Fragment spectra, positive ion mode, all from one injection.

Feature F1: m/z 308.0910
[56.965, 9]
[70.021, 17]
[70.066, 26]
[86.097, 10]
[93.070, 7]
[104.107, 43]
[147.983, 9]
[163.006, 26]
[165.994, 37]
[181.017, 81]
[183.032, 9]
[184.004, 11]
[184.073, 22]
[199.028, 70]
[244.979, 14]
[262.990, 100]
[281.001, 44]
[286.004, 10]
Reads as metal adduct ion. (p = 0.62). Retention time: 2.9 min.

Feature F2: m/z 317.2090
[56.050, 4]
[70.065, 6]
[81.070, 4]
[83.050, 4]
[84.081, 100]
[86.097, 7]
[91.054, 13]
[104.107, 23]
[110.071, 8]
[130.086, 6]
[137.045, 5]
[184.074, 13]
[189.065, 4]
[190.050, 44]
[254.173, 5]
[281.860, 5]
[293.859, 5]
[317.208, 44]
Fragment formulas: 130.086 C6H12NO2+, 104.107 C5H14NO+, 91.054 C7H7+, 86.097 C5H12N+, 84.081 C5H10N+, 70.065 C4H8N+. Best ion formula, uncertain: C15H29N2O5+. (p = 0.83). Retention time: 2.9 min.
Structure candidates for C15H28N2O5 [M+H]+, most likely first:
- 9-[[(5S)-5-amino-5-carboxypentyl]amino]-9-oxononanoic acid, NC(CCCCNC(=O)CCCCCCCC(=O)O)C(=O)O 0.33
- 9-[[(1S)-5-amino-1-carboxypentyl]amino]-9-oxononanoic acid, NCCCCC(NC(=O)CCCCCCCC(=O)O)C(=O)O (in silico) 0.08
- other 0.59

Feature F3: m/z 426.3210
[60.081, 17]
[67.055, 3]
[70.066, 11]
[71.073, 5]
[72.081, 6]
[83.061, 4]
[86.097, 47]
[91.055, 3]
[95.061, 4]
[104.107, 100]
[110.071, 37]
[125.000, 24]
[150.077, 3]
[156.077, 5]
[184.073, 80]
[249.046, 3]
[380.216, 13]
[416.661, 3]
By mass alone: 104.107 C5H14NO+, 86.097 C5H12N+, 72.081 C4H10N+, 70.066 C4H8N+, 60.081 C3H10N+. Commonly read as 104.107 (choline), though other structures fit. Retention time: 2.9 min.

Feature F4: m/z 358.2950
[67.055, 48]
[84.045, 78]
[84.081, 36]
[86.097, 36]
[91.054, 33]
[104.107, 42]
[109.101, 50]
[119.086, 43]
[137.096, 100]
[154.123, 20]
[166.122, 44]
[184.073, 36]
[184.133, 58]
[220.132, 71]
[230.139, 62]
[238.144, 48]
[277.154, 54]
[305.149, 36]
By mass alone: 119.086 C9H11+, 109.101 C8H13+, 104.107 C5H14NO+, 84.045 C4H6NO+, 67.055 C5H7+. Commonly read as 104.107 (choline), 84.045 (glutamate or glutamine fragment), though other structures fit. Retention time: 2.9 min.

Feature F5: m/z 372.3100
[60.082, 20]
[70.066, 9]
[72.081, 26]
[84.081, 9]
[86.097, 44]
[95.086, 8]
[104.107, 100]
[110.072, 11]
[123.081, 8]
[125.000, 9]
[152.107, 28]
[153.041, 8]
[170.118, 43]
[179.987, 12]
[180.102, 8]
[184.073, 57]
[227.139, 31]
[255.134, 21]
By mass alone: 104.107 C5H14NO+, 86.097 C5H12N+, 72.081 C4H10N+, 70.066 C4H8N+, 60.082 C3H10N+. Commonly read as 104.107 (choline), though other structures fit. Retention time: 2.9 min.

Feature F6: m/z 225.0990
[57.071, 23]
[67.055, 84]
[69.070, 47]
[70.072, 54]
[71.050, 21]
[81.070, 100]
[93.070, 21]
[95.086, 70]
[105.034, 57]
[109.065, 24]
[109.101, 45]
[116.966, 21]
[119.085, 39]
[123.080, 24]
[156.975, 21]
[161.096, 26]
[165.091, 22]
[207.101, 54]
By mass alone: 109.101 C8H13+, 95.086 C7H11+, 81.070 C6H9+, 69.070 C5H9+, 67.055 C5H7+. Candidate ion formulas, none certain: C9H13N4O3+ (score 0.28, explains 77%). Retention time: 2.9 min.

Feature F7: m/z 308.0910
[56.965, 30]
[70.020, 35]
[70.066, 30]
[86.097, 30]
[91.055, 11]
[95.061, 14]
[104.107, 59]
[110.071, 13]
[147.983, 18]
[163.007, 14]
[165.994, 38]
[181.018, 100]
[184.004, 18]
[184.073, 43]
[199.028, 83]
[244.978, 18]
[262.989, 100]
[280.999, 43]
Reads as metal adduct ion. (p = 0.62). Retention time: 2.9 min.

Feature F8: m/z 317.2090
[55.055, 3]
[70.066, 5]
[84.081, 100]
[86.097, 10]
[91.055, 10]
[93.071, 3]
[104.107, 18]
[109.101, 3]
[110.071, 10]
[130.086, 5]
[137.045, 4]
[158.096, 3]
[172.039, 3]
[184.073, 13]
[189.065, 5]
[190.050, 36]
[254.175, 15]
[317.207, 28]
Assigned ions: 104.107 C5H14NO+, 84.081 C5H10N+. Best ion formula, uncertain: C15H29N2O5+. (p = 0.83). Retention time: 2.9 min.
Structure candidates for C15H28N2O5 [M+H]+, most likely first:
- 9-[[(5S)-5-amino-5-carboxypentyl]amino]-9-oxononanoic acid, NC(CCCCNC(=O)CCCCCCCC(=O)O)C(=O)O 0.34
- 9-[[(1S)-5-amino-1-carboxypentyl]amino]-9-oxononanoic acid, NCCCCC(NC(=O)CCCCCCCC(=O)O)C(=O)O (in silico) 0.08
- other 0.58

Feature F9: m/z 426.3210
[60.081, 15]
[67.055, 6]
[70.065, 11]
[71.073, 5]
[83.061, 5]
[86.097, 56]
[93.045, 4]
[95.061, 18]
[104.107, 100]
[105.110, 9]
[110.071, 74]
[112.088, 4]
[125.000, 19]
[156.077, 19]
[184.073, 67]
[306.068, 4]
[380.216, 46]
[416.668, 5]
By mass alone: 104.107 C5H14NO+, 95.061 C5H7N2+, 86.097 C5H12N+, 70.065 C4H8N+, 60.081 C3H10N+. Commonly read as 104.107 (choline), though other structures fit. Retention time: 2.9 min.

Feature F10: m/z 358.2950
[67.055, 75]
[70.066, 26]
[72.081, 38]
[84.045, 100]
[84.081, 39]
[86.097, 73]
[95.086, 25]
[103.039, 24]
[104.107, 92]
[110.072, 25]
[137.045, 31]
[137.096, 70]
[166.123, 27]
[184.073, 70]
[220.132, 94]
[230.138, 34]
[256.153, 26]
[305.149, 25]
By mass alone: 104.107 C5H14NO+, 86.097 C5H12N+, 84.081 C5H10N+, 84.045 C4H6NO+, 67.055 C5H7+. Commonly read as 104.107 (choline), 84.081 (lysine or pipecolate immonium), 84.045 (glutamate or glutamine fragment), though other structures fit. Retention time: 2.9 min.

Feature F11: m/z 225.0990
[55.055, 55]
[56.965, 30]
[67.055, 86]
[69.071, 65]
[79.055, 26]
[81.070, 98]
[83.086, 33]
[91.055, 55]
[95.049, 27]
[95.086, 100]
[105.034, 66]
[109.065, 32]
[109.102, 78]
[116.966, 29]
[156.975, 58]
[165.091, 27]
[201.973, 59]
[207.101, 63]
By mass alone: 109.102 C8H13+, 95.086 C7H11+, 81.070 C6H9+, 69.071 C5H9+, 67.055 C5H7+. Candidate ion formulas, none certain: C9H13N4O3+ (score 0.20, explains 76%). Retention time: 2.9 min.

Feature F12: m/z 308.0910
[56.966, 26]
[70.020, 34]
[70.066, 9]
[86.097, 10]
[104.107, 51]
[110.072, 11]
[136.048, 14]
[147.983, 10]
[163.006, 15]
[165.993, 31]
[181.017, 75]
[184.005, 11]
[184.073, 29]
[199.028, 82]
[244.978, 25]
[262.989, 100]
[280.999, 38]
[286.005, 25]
Reads as metal adduct ion. (p = 0.62). Retention time: 2.9 min.

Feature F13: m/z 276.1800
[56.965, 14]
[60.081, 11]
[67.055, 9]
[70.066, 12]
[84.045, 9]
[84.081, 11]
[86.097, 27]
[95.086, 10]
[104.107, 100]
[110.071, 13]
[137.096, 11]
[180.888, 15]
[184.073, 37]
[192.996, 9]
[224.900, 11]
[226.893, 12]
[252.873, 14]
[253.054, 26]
By mass alone: 104.107 C5H14NO+, 86.097 C5H12N+, 84.081 C5H10N+, 70.066 C4H8N+, 60.081 C3H10N+. Commonly read as 104.107 (choline), though other structures fit. Retention time: 2.9 min.

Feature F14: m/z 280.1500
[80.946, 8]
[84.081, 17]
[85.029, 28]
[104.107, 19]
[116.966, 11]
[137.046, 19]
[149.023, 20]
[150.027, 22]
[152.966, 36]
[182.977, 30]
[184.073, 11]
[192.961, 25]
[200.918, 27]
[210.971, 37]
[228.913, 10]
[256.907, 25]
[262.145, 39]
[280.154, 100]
Reads as inorganic or metal-containing ion. This scan alone may not settle the call. (p = 0.78). Retention time: 2.9 min.

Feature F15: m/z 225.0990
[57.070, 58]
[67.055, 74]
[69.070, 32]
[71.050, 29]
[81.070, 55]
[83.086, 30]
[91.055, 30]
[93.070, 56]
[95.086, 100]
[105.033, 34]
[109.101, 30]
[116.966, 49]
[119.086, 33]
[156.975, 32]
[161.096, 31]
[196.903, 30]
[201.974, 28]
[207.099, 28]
By mass alone: 95.086 C7H11+, 93.070 C7H9+, 81.070 C6H9+, 67.055 C5H7+, 57.070 C4H9+. Candidate ion formulas, none certain: C9H13N4O3+ (score 0.17, explains 73%). Retention time: 2.9 min.

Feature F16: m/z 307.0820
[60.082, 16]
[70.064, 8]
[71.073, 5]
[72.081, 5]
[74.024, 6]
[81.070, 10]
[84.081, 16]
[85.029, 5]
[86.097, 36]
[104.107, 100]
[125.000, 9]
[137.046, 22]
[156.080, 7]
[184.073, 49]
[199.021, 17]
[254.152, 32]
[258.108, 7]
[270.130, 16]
By mass alone: 104.107 C5H14NO+, 86.097 C5H12N+, 84.081 C5H10N+, 81.070 C6H9+, 60.082 C3H10N+. Commonly read as 104.107 (choline), 84.081 (lysine or pipecolate immonium), though other structures fit. Retention time: 2.9 min.

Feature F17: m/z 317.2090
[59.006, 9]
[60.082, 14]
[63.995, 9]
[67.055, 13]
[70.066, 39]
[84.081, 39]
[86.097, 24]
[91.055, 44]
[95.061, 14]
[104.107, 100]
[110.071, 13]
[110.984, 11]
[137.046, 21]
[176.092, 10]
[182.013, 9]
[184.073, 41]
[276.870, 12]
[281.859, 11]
By mass alone: 104.107 C5H14NO+, 91.055 C7H7+, 86.097 C5H12N+, 84.081 C5H10N+, 70.066 C4H8N+. Commonly read as 104.107 (choline), 91.055 (benzyl or tropylium), 84.081 (lysine or pipecolate immonium), though other structures fit. Retention time: 2.9 min.

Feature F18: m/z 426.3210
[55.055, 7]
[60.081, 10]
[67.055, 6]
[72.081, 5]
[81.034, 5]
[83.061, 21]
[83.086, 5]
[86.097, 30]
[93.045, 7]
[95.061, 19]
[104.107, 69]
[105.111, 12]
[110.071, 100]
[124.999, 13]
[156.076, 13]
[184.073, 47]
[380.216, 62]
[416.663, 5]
By mass alone: 104.107 C5H14NO+, 95.061 C5H7N2+, 86.097 C5H12N+, 83.061 C4H7N2+, 60.081 C3H10N+. Commonly read as 104.107 (choline), though other structures fit. Retention time: 2.9 min.

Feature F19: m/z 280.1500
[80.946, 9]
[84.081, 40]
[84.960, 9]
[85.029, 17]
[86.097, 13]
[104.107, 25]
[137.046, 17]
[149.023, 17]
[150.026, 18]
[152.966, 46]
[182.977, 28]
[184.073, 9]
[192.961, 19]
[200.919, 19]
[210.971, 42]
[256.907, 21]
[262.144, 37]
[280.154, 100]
Reads as inorganic or metal-containing ion. This scan alone may not settle the call. (p = 0.78). Retention time: 2.9 min.

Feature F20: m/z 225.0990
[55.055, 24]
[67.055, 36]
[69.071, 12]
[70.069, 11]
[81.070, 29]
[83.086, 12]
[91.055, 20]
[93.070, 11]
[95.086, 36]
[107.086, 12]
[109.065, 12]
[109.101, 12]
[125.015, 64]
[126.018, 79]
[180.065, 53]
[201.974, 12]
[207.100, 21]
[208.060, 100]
By mass alone: 95.086 C7H11+, 91.055 C7H7+, 81.070 C6H9+, 67.055 C5H7+, 55.055 C4H7+. Commonly read as 91.055 (benzyl or tropylium), though other structures fit. Retention time: 3.0 min.

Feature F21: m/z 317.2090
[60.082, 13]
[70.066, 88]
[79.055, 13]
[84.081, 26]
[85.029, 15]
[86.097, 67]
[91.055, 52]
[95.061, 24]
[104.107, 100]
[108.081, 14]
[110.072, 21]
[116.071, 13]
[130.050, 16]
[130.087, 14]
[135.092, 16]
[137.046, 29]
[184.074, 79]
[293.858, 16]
By mass alone: 104.107 C5H14NO+, 91.055 C7H7+, 86.097 C5H12N+, 84.081 C5H10N+, 70.066 C4H8N+. Commonly read as 104.107 (choline), 91.055 (benzyl or tropylium), 84.081 (lysine or pipecolate immonium), though other structures fit. Retention time: 3.0 min.

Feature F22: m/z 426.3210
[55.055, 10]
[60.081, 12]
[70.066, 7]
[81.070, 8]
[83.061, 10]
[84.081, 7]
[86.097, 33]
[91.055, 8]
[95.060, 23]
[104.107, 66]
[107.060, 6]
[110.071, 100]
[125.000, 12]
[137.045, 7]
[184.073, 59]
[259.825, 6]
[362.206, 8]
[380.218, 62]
By mass alone: 104.107 C5H14NO+, 95.060 C5H7N2+, 86.097 C5H12N+, 83.061 C4H7N2+, 60.081 C3H10N+. Commonly read as 104.107 (choline), though other structures fit. Retention time: 3.0 min.

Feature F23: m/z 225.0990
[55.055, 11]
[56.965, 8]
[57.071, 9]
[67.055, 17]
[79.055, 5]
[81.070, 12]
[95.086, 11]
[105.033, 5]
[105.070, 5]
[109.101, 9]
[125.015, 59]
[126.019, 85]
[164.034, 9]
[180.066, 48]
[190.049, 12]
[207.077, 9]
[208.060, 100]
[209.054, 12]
By mass alone: 95.086 C7H11+, 81.070 C6H9+, 67.055 C5H7+, 57.071 C4H9+, 55.055 C4H7+. Retention time: 3.0 min.

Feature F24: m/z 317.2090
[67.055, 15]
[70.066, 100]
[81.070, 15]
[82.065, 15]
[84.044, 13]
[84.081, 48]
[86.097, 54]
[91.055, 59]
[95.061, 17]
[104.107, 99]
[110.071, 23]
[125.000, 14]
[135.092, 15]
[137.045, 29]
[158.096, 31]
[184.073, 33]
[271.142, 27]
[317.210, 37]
By mass alone: 104.107 C5H14NO+, 91.055 C7H7+, 86.097 C5H12N+, 84.081 C5H10N+, 70.066 C4H8N+. Commonly read as 104.107 (choline), 91.055 (benzyl or tropylium), 84.081 (lysine or pipecolate immonium), though other structures fit. Retention time: 3.0 min.

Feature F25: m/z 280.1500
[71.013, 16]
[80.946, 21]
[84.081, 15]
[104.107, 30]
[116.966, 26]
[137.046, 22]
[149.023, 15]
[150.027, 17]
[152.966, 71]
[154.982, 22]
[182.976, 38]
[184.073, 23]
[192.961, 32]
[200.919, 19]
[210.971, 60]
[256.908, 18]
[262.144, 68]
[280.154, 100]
Reads as inorganic or metal-containing ion. This scan alone may not settle the call. (p = 0.78). Retention time: 3.0 min.

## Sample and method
Sample origin: Papio
Acquired on: Q Exactive
Preparation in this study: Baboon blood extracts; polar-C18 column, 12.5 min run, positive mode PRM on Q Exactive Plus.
Study design: Targeted PRM metabolomics of blood from baboons, some infected with Trypanosoma cruzi (Chagas disease), sampled at several time points after infection. Runs include blanks, pooled QCs and a standard mix.
Method: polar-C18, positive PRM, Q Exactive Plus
Material: blood
Data set: Massive UTEP BB Pos PRM 04192019
MassIVE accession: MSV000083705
